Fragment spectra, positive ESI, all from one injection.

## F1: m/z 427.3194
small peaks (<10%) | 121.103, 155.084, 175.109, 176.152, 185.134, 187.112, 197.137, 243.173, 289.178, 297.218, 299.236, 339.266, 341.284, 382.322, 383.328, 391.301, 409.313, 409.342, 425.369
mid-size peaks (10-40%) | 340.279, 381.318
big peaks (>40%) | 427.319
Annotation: Composition C28H43O3+; not identified further. A better scan would help confirm this. Eluted at 7.1 min.

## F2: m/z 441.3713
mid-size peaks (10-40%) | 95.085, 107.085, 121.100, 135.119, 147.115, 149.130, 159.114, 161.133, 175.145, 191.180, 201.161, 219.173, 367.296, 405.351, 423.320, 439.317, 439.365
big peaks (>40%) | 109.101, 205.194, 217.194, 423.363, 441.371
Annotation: Composition C30H49O2+; not identified further. Eluted at 7.3 min.

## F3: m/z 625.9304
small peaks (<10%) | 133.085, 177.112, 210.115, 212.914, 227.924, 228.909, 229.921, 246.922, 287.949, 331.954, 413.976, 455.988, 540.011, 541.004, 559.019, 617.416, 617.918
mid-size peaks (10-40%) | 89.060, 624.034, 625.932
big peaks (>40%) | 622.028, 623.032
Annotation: By mass alone: 133.085 C6H13O3+, 89.060 C4H9O2+. Eluted at 7.4 min.

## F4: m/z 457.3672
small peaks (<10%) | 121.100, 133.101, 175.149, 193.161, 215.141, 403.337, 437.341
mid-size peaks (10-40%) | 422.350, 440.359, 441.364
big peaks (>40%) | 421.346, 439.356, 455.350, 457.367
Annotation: Likely formula C30H48O3 ([M+H]+, ion C30H49O3+). A better scan would help confirm this. (p = 0.75). Eluted at 7.1 min.
Peaks: 457.367: precursor; 439.356: C30H47O2+ (H2O lost); 421.346: C30H45O+ (2 H2O lost); 403.337: C30H43+ (3 H2O lost); 133.101: C10H13+
Possible structures for C30H48O3 [M+H]+ (probability): Lucidadiol, CC(=CCCC(C)C1CCC2(C)C3=C(CCC12C)C1(C)CCC(O)C(C)(C)C1CC3=O)CO: 0.19; Bryogenin, CC(C)C(=O)CCC(C)C1CCC2(C)C3CC=C4C(CCC(O)C4(C)C)C3(C)C(=O)CC12C: 0.03; something else: 0.78

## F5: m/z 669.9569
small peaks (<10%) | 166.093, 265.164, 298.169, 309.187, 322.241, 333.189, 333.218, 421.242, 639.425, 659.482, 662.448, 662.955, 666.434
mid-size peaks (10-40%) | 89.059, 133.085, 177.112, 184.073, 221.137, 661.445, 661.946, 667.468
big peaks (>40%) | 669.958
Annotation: By mass alone: 89.059 C4H9O2+. Eluted at 7.4 min.

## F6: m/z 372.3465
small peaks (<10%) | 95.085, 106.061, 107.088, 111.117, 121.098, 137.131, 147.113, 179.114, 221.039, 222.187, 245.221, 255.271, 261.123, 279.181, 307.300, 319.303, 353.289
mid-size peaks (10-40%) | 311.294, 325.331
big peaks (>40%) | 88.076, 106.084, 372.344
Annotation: By mass alone: 111.117 C8H15+, 95.085 C7H11+, 88.076 C4H10NO+. Eluted at 7.1 min.

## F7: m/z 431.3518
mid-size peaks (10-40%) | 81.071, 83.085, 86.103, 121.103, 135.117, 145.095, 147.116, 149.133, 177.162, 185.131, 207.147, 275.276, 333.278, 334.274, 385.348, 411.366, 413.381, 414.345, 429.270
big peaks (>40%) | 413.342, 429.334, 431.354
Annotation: Mass differences fit H2O to 413.342. By mass alone: 147.116 C11H15+, 135.117 C10H15+, 83.085 C6H11+. Eluted at 7.3 min.

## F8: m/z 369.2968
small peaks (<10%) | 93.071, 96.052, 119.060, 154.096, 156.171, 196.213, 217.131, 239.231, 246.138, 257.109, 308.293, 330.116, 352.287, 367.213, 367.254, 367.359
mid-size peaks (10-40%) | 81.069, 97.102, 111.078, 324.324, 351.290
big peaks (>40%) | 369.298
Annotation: Composition C20H42NaO4+; not identified further. This ion alone may not settle the call. Eluted at 7.2 min.

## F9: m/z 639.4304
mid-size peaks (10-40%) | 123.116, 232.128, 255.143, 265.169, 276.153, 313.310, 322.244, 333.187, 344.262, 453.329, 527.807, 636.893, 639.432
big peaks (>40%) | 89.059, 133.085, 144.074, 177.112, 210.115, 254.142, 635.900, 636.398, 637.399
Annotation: By mass alone: 89.059 C4H9O2+. Eluted at 7.4 min.

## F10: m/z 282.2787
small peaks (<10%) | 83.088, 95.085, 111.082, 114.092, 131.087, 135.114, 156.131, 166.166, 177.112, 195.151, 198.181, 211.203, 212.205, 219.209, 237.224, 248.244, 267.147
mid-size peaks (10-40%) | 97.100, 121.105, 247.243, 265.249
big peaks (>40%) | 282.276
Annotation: By mass alone: 114.092 C6H12NO+. Eluted at 7.1 min.

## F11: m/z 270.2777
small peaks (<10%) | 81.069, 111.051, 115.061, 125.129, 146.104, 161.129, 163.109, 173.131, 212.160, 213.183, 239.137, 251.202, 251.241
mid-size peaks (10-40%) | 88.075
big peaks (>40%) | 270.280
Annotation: Ion formula probably C17H36NO+. A better scan would help confirm this. Eluted at 7.1 min.

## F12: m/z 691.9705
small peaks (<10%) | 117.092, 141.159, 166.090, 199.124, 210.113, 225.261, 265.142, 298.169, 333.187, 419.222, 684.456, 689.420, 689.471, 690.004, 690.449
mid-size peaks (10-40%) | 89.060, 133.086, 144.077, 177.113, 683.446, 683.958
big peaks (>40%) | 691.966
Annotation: By mass alone: 133.086 C6H13O3+, 89.060 C4H9O2+. Eluted at 7.4 min.

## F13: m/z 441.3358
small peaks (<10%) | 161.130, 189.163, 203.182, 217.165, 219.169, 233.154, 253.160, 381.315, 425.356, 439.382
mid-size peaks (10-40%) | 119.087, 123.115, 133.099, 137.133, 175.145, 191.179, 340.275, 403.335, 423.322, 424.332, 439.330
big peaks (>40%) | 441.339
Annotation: Mass differences fit C2H4O2 to 381.315. Eluted at 7.2 min.

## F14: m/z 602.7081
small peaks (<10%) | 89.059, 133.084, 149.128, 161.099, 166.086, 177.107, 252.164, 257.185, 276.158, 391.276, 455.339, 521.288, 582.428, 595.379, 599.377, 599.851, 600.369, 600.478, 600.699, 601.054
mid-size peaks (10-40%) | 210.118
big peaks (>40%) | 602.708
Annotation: By mass alone: 166.086 C9H12NO2+, 149.128 C6H17N2O2+, 89.059 C4H9O2+. Eluted at 7.2 min.

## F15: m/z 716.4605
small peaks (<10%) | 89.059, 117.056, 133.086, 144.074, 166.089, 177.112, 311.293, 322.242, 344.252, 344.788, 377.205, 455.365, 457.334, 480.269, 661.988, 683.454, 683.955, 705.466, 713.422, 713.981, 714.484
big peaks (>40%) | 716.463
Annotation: Ion formula probably C34H70NO12S+. Eluted at 7.4 min.

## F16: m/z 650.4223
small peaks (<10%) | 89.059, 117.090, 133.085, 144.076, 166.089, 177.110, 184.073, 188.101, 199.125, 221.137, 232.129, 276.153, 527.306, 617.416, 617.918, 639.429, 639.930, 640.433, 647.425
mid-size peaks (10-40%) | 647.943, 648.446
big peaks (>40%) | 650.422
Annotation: By mass alone: 144.076 C5H10N3O2+, 89.059 C4H9O2+. Eluted at 7.4 min.

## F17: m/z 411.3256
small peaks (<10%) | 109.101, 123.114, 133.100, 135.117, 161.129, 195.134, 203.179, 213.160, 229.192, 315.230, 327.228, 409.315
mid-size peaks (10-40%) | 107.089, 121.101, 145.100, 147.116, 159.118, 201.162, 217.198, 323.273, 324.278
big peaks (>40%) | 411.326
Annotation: Composition C28H43O2+; not identified further. Eluted at 7.4 min.

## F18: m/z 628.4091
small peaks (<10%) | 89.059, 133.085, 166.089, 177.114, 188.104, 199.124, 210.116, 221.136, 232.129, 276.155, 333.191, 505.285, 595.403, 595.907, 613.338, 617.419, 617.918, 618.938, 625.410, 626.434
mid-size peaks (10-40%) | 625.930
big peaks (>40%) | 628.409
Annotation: Ion formula probably C30H62NO10S+. A better scan would help confirm this. Eluted at 7.4 min.

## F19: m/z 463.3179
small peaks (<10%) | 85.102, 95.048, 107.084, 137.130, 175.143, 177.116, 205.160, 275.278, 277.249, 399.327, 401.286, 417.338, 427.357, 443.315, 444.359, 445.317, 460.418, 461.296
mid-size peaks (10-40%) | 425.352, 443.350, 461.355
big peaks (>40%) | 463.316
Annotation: Composition C29H44NaO3+; not identified further. This ion alone may not settle the call. Eluted at 7.2 min.

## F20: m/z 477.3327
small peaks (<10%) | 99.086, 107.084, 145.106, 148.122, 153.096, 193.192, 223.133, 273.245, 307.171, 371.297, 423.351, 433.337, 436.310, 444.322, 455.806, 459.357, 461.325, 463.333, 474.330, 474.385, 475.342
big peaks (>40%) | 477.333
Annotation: Ion formula probably C30H46NaO3+. A better scan would help confirm this. Eluted at 7.1 min.

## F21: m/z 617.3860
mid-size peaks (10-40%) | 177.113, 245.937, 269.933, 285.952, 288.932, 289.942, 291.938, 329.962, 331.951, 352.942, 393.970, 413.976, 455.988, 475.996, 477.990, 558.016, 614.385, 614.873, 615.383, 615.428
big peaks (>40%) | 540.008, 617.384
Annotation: Ion formula probably C30H58NaO11+. The call may need more than this one scan. Much of the strong signal is not assigned to this ion. Eluted at 7.2 min.

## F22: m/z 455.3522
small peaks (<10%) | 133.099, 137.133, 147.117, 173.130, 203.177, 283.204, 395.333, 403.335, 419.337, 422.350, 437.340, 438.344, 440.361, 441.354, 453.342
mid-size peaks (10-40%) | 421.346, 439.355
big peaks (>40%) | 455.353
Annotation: Composition C30H47O3+; not identified further. A better scan would help confirm this. Eluted at 7.1 min.
